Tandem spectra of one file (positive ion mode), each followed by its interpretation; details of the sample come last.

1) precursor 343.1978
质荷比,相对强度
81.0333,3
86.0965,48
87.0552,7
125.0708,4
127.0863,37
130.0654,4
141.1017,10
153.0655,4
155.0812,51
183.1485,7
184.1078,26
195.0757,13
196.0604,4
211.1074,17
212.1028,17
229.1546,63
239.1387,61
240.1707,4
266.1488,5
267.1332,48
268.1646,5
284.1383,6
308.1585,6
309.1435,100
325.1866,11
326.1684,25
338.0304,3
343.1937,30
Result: Best ion formula, uncertain: C15H27N4O5+. (p = 0.77). It comes off at 1.0 min.
Peaks: m/z 86.0965 C5H12N+; m/z 87.0552 C3H7N2O+; m/z 125.0708 C6H9N2O+; m/z 127.0863 C6H11N2O+; m/z 130.0654 C9H8N+; m/z 141.1017 C7H13N2O+; m/z 155.0812 C7H11N2O2+; m/z 183.1485 C10H19N2O+; m/z 184.1078 C8H14N3O2+; m/z 195.0757 C9H11N2O3+; m/z 211.1074 C10H15N2O3+; m/z 212.1028 C9H14N3O3+; m/z 229.1546 C11H21N2O3+; m/z 239.1387 C12H19N2O3+; m/z 266.1488 C13H20N3O3+ (loss of C2H7NO2); m/z 267.1332 C13H19N2O4+ (loss of C2H8N2O); m/z 268.1646 C13H22N3O3+ (loss of C2H5NO2); m/z 308.1585 C15H22N3O4+ (loss of H2O + NH3); m/z 325.1866 C15H25N4O4+ (loss of H2O); m/z 343.1937 precursor

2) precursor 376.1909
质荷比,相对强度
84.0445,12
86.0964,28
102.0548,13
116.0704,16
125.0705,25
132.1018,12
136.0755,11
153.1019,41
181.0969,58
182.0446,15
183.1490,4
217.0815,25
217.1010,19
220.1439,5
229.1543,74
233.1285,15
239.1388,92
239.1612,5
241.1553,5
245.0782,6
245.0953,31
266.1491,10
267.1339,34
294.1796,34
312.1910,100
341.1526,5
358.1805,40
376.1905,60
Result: Likely formula C16H29N3O5S ([M+H]+, ion C16H30N3O5S+). (p = 0.86). It comes off at 1.0 min.
Peaks: m/z 84.0445 C4H6NO+; m/z 86.0964 C5H12N+; m/z 102.0548 C4H8NO2+; m/z 116.0704 C5H10NO2+; m/z 125.0705 C6H9N2O+; m/z 132.1018 C6H14NO2+; m/z 136.0755 C8H10NO+; m/z 153.1019 C8H13N2O+; m/z 181.0969 C9H13N2O2+; m/z 182.0446 C8H8NO4+; m/z 183.1490 C10H19N2O+; m/z 217.0815 C8H13N2O5+; m/z 217.1010 C9H17N2O2S+; m/z 220.1439 C12H18N3O+; m/z 229.1543 C11H21N2O3+; m/z 233.1285 C13H17N2O2+; m/z 239.1388 C12H19N2O3+; m/z 241.1553 C12H21N2O3+; m/z 245.0953 C10H17N2O3S+; m/z 266.1491 C13H20N3O3+; m/z 267.1339 C13H19N2O4+; m/z 294.1796 C15H24N3O3+ (loss of CH6O2S); m/z 312.1910 C15H26N3O4+ (loss of CH4OS); m/z 341.1526 C16H25N2O4S+ (loss of H2O + NH3); m/z 358.1805 C16H28N3O4S+ (loss of H2O); m/z 376.1905 precursor

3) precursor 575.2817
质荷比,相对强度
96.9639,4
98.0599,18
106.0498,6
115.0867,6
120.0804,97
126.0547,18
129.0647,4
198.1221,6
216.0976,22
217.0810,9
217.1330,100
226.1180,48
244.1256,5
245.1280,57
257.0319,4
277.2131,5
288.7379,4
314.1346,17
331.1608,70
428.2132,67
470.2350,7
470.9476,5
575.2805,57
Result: [M+H]+ of C27H38N6O8; probably NC(=O)CCC(NC(=O)C1CCCN1C(=O)C1CCCN1C(=O)C(N)Cc1ccccc1)C(=O)NC(CO)C(=O)O or a near isomer. Likely class: Polypeptides. (p = 0.77). It comes off at 1.0 min.
Structure candidates for C27H38N6O8 [M+H]+, most likely first: NC(=O)CCC(NC(=O)C1CCCN1C(=O)C1CCCN1C(=O)C(N)Cc1ccccc1)C(=O)NC(CO)C(=O)O: 77%; not listed: 23%
Peaks: m/z 98.0599 C5H8NO+; m/z 106.0498 C3H8NO3+; m/z 115.0867 C5H11N2O+; m/z 120.0804 C8H10N+; m/z 126.0547 C6H8NO2+; m/z 216.0976 C8H14N3O4+; m/z 217.0810 C8H13N2O5+; m/z 217.1330 C13H17N2O+; m/z 226.1180 C10H16N3O3+; m/z 244.1256 C5H18N5O6+; m/z 245.1280 C14H17N2O2+; m/z 314.1346 C13H20N3O6+; m/z 331.1608 C13H23N4O6+; m/z 428.2132 C18H30N5O7+; m/z 575.2805 precursor

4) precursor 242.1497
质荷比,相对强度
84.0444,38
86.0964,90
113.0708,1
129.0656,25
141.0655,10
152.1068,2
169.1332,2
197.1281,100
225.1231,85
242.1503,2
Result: Tentatively CC(C)CC1NC(=O)C(CCC(N)=O)NC1=O or a related isomer (C11H19N3O3, [M+H]+). Likely class: Carboxylic acids and derivatives. (p = 0.64). It comes off at 1.0 min.
Structure candidates for C11H19N3O3 [M+H]+, most likely first: CC(C)CC1NC(=O)C(CCC(N)=O)NC1=O: 64%; 3-(5-butan-2-yl-3,6-dioxopiperazin-2-yl)propanamide, CCC(C)C1NC(=O)C(CCC(N)=O)NC1=O (in silico): 3%; not listed: 33%
Peaks: m/z 84.0444 C4H6NO+; m/z 86.0964 C5H12N+; m/z 129.0656 C5H9N2O2+; m/z 141.0655 C6H9N2O2+; m/z 197.1281 C10H17N2O2+ (loss of CH3NO); m/z 225.1231 C11H17N2O3+ (loss of NH3); m/z 242.1503 precursor

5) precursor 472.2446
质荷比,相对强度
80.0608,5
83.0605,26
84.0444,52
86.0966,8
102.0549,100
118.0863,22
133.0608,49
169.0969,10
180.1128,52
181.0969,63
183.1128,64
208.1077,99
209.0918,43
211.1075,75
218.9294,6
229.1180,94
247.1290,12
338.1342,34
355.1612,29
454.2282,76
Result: Small ions: 118.0863 C5H12NO2+, 102.0549 C4H8NO2+, 86.0966 C5H12N+, 84.0444 C4H6NO+, 83.0605 C4H7N2+. Tentative formulas, best first: C25H34N3O6+, score 0.18. It comes off at 1.1 min.

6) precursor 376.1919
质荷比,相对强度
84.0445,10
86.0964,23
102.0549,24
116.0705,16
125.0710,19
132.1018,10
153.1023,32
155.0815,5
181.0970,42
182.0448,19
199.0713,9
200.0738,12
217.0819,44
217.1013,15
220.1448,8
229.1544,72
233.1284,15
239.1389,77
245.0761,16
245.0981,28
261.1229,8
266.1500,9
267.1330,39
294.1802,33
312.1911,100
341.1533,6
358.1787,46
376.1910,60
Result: Best ion formula, uncertain: C16H30N3O5S+. (p = 0.76). It comes off at 1.1 min.
Peaks: m/z 84.0445 C4H6NO+; m/z 86.0964 C5H12N+; m/z 102.0549 C4H8NO2+; m/z 116.0705 C5H10NO2+; m/z 125.0710 C6H9N2O+; m/z 132.1018 C6H14NO2+; m/z 153.1023 C8H13N2O+; m/z 155.0815 C7H11N2O2+; m/z 181.0970 C9H13N2O2+; m/z 182.0448 C8H8NO4+; m/z 199.0713 C8H11N2O4+; m/z 200.0738 C9H14NO2S+; m/z 217.0819 C8H13N2O5+; m/z 217.1013 C9H17N2O2S+; m/z 220.1448 C12H18N3O+; m/z 229.1544 C11H21N2O3+; m/z 233.1284 C13H17N2O2+; m/z 239.1389 C12H19N2O3+; m/z 245.0981 C15H17OS+; m/z 261.1229 C14H17N2O3+; m/z 266.1500 C13H20N3O3+; m/z 267.1330 C13H19N2O4+; m/z 294.1802 C15H24N3O3+ (loss of CH6O2S); m/z 312.1911 C15H26N3O4+ (loss of CH4OS); m/z 341.1533 C16H25N2O4S+ (loss of H2O + NH3); m/z 358.1787 C16H28N3O4S+ (loss of H2O); m/z 376.1910 precursor

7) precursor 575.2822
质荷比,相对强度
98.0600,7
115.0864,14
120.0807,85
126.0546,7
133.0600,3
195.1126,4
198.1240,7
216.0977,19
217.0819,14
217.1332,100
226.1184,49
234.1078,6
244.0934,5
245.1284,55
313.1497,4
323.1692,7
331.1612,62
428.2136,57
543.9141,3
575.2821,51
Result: [M+H]+ of C27H38N6O8; probably NC(=O)CCC(NC(=O)C1CCCN1C(=O)C1CCCN1C(=O)C(N)Cc1ccccc1)C(=O)NC(CO)C(=O)O or a near isomer. Likely class: Polypeptides. (p = 0.78). It comes off at 1.1 min.
Structure candidates for C27H38N6O8 [M+H]+, most likely first: NC(=O)CCC(NC(=O)C1CCCN1C(=O)C1CCCN1C(=O)C(N)Cc1ccccc1)C(=O)NC(CO)C(=O)O: 78%; not listed: 22%
Peaks: m/z 98.0600 C5H8NO+; m/z 115.0864 C5H11N2O+; m/z 120.0807 C8H10N+; m/z 126.0546 C6H8NO2+; m/z 198.1240 C9H16N3O2+; m/z 216.0977 C8H14N3O4+; m/z 217.1332 C13H17N2O+; m/z 226.1184 C10H16N3O3+; m/z 234.1078 C8H16N3O5+; m/z 245.1284 C14H17N2O2+; m/z 313.1497 C13H21N4O5+; m/z 331.1612 C13H23N4O6+; m/z 428.2136 C18H30N5O7+; m/z 575.2821 precursor

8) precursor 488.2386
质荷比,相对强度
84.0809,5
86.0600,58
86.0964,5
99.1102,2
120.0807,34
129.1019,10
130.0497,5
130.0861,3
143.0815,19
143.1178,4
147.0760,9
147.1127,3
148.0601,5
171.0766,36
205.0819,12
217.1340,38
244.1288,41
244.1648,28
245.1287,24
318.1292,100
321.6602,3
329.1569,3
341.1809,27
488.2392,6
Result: Small ions: 147.0760 C5H11N2O3+, 143.0815 C6H11N2O2+, 130.0497 C5H8NO3+, 120.0807 C8H10N+, 86.0600 C4H8NO+. Tentative formulas, best first: C25H34N3O7+, score 0.31. It comes off at 1.1 min.

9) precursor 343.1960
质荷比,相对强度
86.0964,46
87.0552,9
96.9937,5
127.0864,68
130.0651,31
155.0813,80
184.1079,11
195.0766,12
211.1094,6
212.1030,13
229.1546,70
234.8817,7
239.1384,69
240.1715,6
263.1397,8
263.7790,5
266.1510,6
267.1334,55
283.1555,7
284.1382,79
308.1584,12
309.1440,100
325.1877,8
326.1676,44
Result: Losses from the precursor: H2O + NH3 to 308.1584. Small ions: 155.0813 C7H11N2O2+, 130.0651 C9H8N+, 127.0864 C6H11N2O+, 87.0552 C3H7N2O+, 86.0964 C5H12N+. It comes off at 1.2 min.

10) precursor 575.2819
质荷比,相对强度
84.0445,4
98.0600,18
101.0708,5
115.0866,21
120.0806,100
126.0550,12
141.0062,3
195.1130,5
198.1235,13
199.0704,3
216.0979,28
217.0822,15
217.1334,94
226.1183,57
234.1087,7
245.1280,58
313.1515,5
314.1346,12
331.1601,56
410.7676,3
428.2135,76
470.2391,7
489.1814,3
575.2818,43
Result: [M+H]+ of C27H38N6O8; probably NC(=O)CCC(NC(=O)C1CCCN1C(=O)C1CCCN1C(=O)C(N)Cc1ccccc1)C(=O)NC(CO)C(=O)O or a near isomer. (p = 0.78). It comes off at 1.2 min.
Structure candidates for C27H38N6O8 [M+H]+, most likely first: NC(=O)CCC(NC(=O)C1CCCN1C(=O)C1CCCN1C(=O)C(N)Cc1ccccc1)C(=O)NC(CO)C(=O)O: 78%; not listed: 22%
Peaks: m/z 84.0445 C4H6NO+; m/z 98.0600 C5H8NO+; m/z 101.0708 C4H9N2O+; m/z 115.0866 C5H11N2O+; m/z 120.0806 C8H10N+; m/z 126.0550 C6H8NO2+; m/z 195.1130 C10H15N2O2+; m/z 198.1235 C9H16N3O2+; m/z 216.0979 C8H14N3O4+; m/z 217.1334 C13H17N2O+; m/z 226.1183 C10H16N3O3+; m/z 234.1087 C8H16N3O5+; m/z 245.1280 C14H17N2O2+; m/z 314.1346 C13H20N3O6+; m/z 331.1601 C13H23N4O6+; m/z 428.2135 C18H30N5O7+; m/z 470.2391 C24H32N5O5+; m/z 575.2818 precursor

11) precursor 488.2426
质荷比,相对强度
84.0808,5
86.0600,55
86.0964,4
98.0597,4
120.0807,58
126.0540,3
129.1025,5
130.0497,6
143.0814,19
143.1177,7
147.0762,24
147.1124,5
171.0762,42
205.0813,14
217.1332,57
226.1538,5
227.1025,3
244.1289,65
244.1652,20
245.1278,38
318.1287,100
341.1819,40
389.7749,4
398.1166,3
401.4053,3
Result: Small ions: 171.0762 C7H11N2O3+, 147.1124 C6H15N2O2+, 147.0762 C5H11N2O3+, 143.1177 C7H15N2O+, 143.0814 C6H11N2O2+, 130.0497 C5H8NO3+, 129.1025 C6H13N2O+, 120.0807 C8H10N+, 86.0600 C4H8NO+. Tentative formulas, best first: C22H38N3O7S+, score 0.21. It comes off at 1.2 min.

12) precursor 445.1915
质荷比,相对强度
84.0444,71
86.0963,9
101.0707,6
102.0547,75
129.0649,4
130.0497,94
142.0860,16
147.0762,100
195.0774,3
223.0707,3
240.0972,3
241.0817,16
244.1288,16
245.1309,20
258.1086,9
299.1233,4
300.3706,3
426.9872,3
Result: Probably not a sample metabolite as such: magnesium adduct ion, MgC16H36NO9Cl+. (p = 0.55). It comes off at 1.3 min.

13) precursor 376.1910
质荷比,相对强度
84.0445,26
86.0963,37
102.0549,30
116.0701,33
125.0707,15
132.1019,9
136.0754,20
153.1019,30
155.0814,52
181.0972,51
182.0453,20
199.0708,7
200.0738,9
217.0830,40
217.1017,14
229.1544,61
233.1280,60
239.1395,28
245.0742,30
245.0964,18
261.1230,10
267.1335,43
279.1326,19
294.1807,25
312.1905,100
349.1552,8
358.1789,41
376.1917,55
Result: Best ion formula, uncertain: C16H30N3O5S+. This scan alone may not settle the call. (p = 0.68). It comes off at 1.3 min.
Peaks: m/z 84.0445 C4H6NO+; m/z 86.0963 C5H12N+; m/z 102.0549 C4H8NO2+; m/z 116.0701 C5H10NO2+; m/z 125.0707 C6H9N2O+; m/z 132.1019 C6H14NO2+; m/z 136.0754 C8H10NO+; m/z 153.1019 C8H13N2O+; m/z 155.0814 C7H11N2O2+; m/z 181.0972 C9H13N2O2+; m/z 182.0453 C8H8NO4+; m/z 199.0708 C8H11N2O4+; m/z 200.0738 C9H14NO2S+; m/z 229.1544 C11H21N2O3+; m/z 233.1280 C13H17N2O2+; m/z 239.1395 C12H19N2O3+; m/z 245.0742 C13H13N2OS+; m/z 245.0964 C10H17N2O3S+; m/z 261.1230 C14H17N2O3+; m/z 267.1335 C13H19N2O4+; m/z 279.1326 C14H19N2O4+ (loss of C2H11NOS); m/z 294.1807 C15H24N3O3+ (loss of CH6O2S); m/z 312.1905 C15H26N3O4+ (loss of CH4OS); m/z 358.1789 C16H28N3O4S+ (loss of H2O); m/z 376.1917 precursor

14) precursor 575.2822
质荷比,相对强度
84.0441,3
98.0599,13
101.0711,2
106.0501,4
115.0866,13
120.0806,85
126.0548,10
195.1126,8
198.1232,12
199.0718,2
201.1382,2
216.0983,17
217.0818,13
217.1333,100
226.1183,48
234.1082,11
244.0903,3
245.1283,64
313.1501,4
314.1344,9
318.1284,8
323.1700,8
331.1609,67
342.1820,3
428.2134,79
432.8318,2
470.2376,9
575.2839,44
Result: [M+H]+ of C27H38N6O8; probably NC(=O)CCC(NC(=O)C1CCCN1C(=O)C1CCCN1C(=O)C(N)Cc1ccccc1)C(=O)NC(CO)C(=O)O or a near isomer. Likely class: Polypeptides. (p = 0.78). It comes off at 1.3 min.
Structure candidates for C27H38N6O8 [M+H]+, most likely first: NC(=O)CCC(NC(=O)C1CCCN1C(=O)C1CCCN1C(=O)C(N)Cc1ccccc1)C(=O)NC(CO)C(=O)O: 78%; not listed: 22%
Peaks: m/z 98.0599 C5H8NO+; m/z 115.0866 C5H11N2O+; m/z 120.0806 C8H10N+; m/z 126.0548 C6H8NO2+; m/z 195.1126 C10H15N2O2+; m/z 198.1232 C9H16N3O2+; m/z 216.0983 C8H14N3O4+; m/z 217.1333 C13H17N2O+; m/z 226.1183 C10H16N3O3+; m/z 234.1082 C8H16N3O5+; m/z 245.1283 C14H17N2O2+; m/z 313.1501 C13H21N4O5+; m/z 314.1344 C13H20N3O6+; m/z 318.1284 C12H20N3O7+; m/z 331.1609 C13H23N4O6+; m/z 428.2134 C18H30N5O7+; m/z 470.2376 C24H32N5O5+; m/z 575.2839 precursor

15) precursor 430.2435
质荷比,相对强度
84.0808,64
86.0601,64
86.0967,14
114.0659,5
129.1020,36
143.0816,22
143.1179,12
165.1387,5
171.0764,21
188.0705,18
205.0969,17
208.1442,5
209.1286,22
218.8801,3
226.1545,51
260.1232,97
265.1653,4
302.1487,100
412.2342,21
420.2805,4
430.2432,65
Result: Tentatively NCCCCC(N)C(=O)N1CCCC1C(=O)NC(Cc1c[nH]c2ccccc12)C(=O)O or a related isomer (C22H31N5O4, [M+H]+). Likely class: Carboxylic acids and derivatives. This scan alone may not settle the call. (p = 0.62). It comes off at 1.3 min.
Structure candidates for C22H31N5O4 [M+H]+, most likely first: NCCCCC(N)C(=O)N1CCCC1C(=O)NC(Cc1c[nH]c2ccccc12)C(=O)O: 62%; not listed: 38%
Peaks: m/z 84.0808 C5H10N+; m/z 86.0601 C4H8NO+; m/z 86.0967 C5H12N+; m/z 114.0659 C4H8N3O+; m/z 129.1020 C6H13N2O+; m/z 143.0816 C6H11N2O2+; m/z 143.1179 C7H15N2O+; m/z 165.1387 C10H17N2+; m/z 171.0764 C7H11N2O3+; m/z 188.0705 C11H10NO2+; m/z 205.0969 C11H13N2O2+; m/z 208.1442 C11H18N3O+; m/z 209.1286 C11H17N2O2+; m/z 226.1545 C11H20N3O2+; m/z 265.1653 C13H21N4O2+; m/z 302.1487 C16H20N3O3+; m/z 412.2342 C22H30N5O3+ (loss of H2O); m/z 430.2432 precursor

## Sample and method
Species: Pseudomonas
Instrument: Q Exactive
Preparation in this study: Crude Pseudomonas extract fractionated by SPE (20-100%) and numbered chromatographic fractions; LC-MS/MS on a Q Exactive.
Study design: Bioactivity-guided fractionation of a crude Pseudomonas extract. The extract was separated by solid-phase extraction steps and numbered fractions, which were analysed by LC-MS/MS.
Study: Fractions Pseudomonas
